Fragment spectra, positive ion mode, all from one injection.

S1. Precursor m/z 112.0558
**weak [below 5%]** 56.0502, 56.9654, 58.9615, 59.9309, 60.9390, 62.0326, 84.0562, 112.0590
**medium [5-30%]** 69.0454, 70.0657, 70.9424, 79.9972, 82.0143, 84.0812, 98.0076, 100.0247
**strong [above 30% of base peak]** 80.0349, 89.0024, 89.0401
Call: No formula scored well. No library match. RT = 10.4 min

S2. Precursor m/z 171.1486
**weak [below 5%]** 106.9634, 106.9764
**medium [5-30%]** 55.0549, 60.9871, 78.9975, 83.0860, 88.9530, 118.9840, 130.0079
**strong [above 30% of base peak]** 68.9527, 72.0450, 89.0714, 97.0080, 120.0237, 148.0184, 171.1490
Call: Composition C9H19N2O+; not identified further. Much of the strong signal is not assigned to this ion. RT = 10.4 min

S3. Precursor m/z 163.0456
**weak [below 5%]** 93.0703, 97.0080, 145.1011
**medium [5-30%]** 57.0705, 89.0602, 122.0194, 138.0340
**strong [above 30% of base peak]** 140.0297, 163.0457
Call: No formula scored well. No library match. RT = 10.4 min

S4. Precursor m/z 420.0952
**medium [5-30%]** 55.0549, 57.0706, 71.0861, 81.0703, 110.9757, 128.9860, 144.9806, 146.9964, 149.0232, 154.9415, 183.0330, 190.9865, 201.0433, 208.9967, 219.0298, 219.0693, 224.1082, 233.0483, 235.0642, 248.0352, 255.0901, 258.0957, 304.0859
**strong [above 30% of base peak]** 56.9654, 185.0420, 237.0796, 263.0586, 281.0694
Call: Likely calcium adduct ion: CaC18H22NO8+. A better scan would help confirm this. RT = 10.5 min

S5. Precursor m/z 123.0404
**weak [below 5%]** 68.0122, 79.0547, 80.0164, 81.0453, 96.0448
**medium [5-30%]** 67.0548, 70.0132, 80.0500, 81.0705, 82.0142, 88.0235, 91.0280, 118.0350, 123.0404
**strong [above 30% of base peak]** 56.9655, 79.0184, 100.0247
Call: Fragments with one fitting formula: 67.0548 C5H7+. No formula scored well. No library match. RT = 10.5 min

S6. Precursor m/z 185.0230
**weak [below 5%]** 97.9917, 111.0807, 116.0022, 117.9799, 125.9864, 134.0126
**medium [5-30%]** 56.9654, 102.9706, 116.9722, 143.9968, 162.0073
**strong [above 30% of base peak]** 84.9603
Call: Likely calcium adduct ion: CaC5H9N2O3+. RT = 10.5 min

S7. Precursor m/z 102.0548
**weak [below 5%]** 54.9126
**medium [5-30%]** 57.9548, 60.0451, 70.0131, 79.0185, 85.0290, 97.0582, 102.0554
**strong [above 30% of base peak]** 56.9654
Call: Likely formula C4H7NO2 ([M+H]+, ion C4H8NO2+). Much of the strong signal is not assigned to this ion. RT = 10.5 min

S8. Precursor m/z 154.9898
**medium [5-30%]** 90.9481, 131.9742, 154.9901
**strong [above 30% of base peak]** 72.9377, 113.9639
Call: Reads as inorganic or metal-containing ion. RT = 10.5 min

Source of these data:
Sample origin: Arabidopsis thaliana
Acquired on: Q Exactive
Extract: methanol-water (1:1)
Genotype: sulfotransferase 2a mutant
Setting: ambient light
Treatment: wounding
Time: 1 h after wounding
Material: leaves
Method: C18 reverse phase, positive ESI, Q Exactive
Study: Athaliana WT mutant 0-6h positive mode
